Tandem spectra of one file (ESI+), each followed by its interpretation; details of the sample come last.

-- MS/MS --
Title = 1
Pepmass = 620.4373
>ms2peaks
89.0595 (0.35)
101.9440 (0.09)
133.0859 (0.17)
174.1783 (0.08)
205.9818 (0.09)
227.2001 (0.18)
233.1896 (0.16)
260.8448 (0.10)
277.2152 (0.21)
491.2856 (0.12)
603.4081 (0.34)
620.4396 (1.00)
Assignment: Low-mass fragments fit 89.0595 C4H9O2+. tR 6.2 min. Collision energy 35.

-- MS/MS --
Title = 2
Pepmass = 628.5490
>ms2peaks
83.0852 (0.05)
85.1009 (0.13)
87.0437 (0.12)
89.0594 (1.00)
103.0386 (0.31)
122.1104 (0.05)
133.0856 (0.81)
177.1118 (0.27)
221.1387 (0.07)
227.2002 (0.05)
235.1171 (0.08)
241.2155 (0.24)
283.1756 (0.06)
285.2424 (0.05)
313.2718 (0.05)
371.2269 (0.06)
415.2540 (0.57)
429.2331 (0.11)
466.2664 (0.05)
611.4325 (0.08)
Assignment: Ion formula probably C37H74NO6+. The spectrum may be mixed. tR 6.2 min. Collision energy 35.

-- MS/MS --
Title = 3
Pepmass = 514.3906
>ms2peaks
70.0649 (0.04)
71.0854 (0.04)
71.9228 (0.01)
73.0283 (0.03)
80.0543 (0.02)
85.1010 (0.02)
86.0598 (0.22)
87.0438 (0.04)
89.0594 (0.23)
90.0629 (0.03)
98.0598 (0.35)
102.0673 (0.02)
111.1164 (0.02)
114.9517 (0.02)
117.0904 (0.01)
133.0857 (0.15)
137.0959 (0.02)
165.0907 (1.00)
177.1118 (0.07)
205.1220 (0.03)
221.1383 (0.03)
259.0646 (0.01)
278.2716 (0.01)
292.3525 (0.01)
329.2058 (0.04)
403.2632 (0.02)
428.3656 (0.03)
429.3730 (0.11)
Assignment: Low-mass fragments fit 165.0907 C10H13O2+, 98.0598 C5H8NO+, 89.0594 C4H9O2+, 86.0598 C4H8NO+. The spectrum may be mixed. tR 6.2 min. Collision energy 35.

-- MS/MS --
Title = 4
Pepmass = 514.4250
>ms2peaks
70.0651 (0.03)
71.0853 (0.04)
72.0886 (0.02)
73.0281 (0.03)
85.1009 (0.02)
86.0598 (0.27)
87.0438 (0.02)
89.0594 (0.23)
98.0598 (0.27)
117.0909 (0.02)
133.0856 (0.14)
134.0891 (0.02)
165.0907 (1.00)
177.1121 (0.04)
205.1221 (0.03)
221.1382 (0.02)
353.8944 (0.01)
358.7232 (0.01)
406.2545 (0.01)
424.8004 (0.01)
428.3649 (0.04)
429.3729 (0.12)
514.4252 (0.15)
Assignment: Low-mass fragments fit 165.0907 C10H13O2+, 98.0598 C5H8NO+, 89.0594 C4H9O2+, 86.0598 C4H8NO+. tR 6.2 min. Collision energy 35.

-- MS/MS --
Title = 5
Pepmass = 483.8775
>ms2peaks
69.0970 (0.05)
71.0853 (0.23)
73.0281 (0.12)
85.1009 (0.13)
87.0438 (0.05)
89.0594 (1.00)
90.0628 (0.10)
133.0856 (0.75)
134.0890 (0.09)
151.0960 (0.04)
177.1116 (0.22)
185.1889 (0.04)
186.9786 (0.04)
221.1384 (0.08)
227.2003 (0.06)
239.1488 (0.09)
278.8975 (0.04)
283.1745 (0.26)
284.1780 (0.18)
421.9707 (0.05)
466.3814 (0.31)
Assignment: Low-mass fragments fit 89.0594 C4H9O2+, 85.1009 C6H13+, 73.0281 C3H5O2+, 71.0853 C5H11+. The spectrum may be mixed. tR 6.2 min. Collision energy 35.

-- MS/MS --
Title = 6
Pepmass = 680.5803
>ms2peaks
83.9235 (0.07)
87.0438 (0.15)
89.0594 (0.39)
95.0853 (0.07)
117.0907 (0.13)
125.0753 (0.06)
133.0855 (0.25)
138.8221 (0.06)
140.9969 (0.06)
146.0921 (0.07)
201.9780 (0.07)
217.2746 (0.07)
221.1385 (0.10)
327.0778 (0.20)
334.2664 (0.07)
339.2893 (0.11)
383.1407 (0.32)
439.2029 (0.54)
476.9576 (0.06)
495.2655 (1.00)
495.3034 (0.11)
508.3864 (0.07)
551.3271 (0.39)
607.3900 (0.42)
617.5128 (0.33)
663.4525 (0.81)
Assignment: Fragment formulas: 617.5128 C39H69O5+, 117.0907 C6H13O2+, 87.0438 C4H7O2+. Ion formula probably C41H78NO6+. Some main peaks are unassigned, so the spectrum may be mixed. The spectrum may be mixed. tR 6.2 min. Collision energy 35.

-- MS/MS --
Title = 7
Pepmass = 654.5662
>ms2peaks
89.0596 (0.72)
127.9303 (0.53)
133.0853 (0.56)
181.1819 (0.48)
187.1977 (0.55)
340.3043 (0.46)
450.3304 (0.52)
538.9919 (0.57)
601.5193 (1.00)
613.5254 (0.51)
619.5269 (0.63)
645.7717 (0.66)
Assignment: Losses from the precursor: H2O + NH3 to 619.5269. Ion formula C39H76NO6+; adduct and structure open. Likely class: Glycerolipids. This scan alone may not settle the call. (p = 0.97). tR 6.2 min. Collision energy 35.

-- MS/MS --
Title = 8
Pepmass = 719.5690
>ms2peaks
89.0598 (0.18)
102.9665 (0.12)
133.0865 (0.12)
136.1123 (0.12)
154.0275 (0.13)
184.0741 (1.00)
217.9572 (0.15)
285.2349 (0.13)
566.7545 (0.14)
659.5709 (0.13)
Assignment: Ion formula probably C39H80N2O7P+. tR 6.2 min. Collision energy 35.

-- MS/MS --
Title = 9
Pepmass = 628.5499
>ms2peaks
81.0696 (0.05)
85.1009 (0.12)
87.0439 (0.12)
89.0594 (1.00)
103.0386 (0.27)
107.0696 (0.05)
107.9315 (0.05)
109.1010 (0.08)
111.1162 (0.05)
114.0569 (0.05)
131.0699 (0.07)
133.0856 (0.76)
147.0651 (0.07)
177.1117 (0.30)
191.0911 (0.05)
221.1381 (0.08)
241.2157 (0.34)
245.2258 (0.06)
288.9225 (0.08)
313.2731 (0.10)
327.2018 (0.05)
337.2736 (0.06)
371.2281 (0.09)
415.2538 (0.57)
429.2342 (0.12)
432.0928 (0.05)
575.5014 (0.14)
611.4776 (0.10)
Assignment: Ion formula probably C37H74NO6+. The spectrum may be mixed. tR 6.3 min. Collision energy 35.

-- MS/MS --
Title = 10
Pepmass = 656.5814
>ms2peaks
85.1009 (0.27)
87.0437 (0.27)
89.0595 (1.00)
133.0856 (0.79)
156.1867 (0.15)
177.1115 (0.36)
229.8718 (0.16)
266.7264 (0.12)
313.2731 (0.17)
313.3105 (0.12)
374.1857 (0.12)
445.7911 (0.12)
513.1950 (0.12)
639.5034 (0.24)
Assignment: Ion formula probably C39H78NO6+. The spectrum may be mixed. tR 6.3 min. Collision energy 35.

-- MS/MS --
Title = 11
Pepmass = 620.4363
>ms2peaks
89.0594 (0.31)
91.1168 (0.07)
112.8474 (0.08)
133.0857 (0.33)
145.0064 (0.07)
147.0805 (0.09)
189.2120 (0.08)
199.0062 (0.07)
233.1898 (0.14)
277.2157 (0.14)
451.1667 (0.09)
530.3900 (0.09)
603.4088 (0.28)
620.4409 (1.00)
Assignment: Losses from the precursor: NH3 to 603.4088. Low-mass fragments fit 89.0594 C4H9O2+. tR 6.3 min. Collision energy 35.

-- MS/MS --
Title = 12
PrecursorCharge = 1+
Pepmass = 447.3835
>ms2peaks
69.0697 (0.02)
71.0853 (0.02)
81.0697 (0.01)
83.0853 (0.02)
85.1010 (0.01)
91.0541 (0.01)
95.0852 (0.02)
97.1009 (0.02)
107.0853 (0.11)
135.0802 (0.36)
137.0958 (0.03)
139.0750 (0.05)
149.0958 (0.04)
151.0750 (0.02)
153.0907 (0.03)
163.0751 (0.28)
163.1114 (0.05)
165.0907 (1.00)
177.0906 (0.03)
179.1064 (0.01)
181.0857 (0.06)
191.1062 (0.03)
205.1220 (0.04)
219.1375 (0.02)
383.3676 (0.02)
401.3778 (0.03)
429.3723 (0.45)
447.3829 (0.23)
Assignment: Losses from the precursor: H2O to 429.3723. Peaks explained: 429.3723 C29H49O2+, 165.0907 C10H13O2+, 163.0751 C10H11O2+, 135.0802 C9H11O+. [M+H]+ of C29H50O3; a weak lead is Tocopherylquinone, CC1=C(C)C(=O)C(CCC(C)(O)CCCC(C)CCCC(C)CCCC(C)C)=C(C)C1=O or something close to it. Likely class: Prenol lipids. (p = 0.51). tR 6.3 min. Collision energy 35.
Possible structures for C29H50O3 [M+H]+ (probability): Tocopherylquinone, CC1=C(C)C(=O)C(CCC(C)(O)CCCC(C)CCCC(C)CCCC(C)C)=C(C)C1=O 51%; CC1=C(C)C(=O)C2(CCC(C)CCCC(C)CCCC(C)CCCC(C)C)OC2(C)C1=O 6%; CC1=C(C)C2=C(CCC(C)(CCCC(C)CCCC(C)CCCC(C)C)O2)C(C)(O)C1=O 6%; Cc1c(O)c(C)c2c(c1CO)OC(C)(CCCC(C)CCCC(C)CCCC(C)C)CC2 5%; CC1=C(C)C(C)(O)C(=O)C2=C1OC(C)(CCCC(C)CCCC(C)CCCC(C)C)CC2 4%; something else 28%

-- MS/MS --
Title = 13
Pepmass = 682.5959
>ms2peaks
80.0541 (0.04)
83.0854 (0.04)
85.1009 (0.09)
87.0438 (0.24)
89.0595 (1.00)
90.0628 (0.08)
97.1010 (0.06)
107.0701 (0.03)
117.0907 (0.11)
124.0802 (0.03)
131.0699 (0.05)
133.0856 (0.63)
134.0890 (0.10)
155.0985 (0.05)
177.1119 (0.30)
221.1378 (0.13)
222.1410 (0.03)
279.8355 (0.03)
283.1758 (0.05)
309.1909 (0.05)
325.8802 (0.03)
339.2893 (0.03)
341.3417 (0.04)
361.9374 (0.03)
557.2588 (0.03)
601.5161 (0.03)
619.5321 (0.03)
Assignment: Peaks explained: 117.0907 C6H13O2+, 97.1010 C7H13+, 87.0438 C4H7O2+, 85.1009 C6H13+. Ion formula probably C41H80NO6+. (p = 0.61) The spectrum may be mixed. tR 6.3 min. Collision energy 35.

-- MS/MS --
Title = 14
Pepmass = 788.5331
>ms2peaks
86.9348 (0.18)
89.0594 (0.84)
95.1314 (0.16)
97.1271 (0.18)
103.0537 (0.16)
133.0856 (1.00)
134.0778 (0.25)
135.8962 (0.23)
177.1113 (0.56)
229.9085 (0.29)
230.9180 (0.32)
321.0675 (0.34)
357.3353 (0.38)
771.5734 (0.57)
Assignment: Low-mass fragments fit 103.0537 C8H7+, 89.0594 C4H9O2+. tR 6.3 min. Collision energy 35.

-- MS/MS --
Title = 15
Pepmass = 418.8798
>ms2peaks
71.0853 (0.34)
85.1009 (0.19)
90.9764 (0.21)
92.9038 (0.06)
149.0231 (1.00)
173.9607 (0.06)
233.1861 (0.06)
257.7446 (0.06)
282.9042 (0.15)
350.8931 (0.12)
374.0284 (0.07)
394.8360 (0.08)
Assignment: Low-mass fragments fit 85.1009 C6H13+, 71.0853 C5H11+. The spectrum may be mixed. tR 6.3 min. Collision energy 35.

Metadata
Species: Homo sapiens
MS platform: Obitrap ID-X Tribrid
Sample metadata: material: tibial bone; method: reversed-phase C18, positive ESI, lipidomics; time: 2-10 days (fresh, pre-placement); decomposition stage: Fresh; clinical group: deceased body donor
Data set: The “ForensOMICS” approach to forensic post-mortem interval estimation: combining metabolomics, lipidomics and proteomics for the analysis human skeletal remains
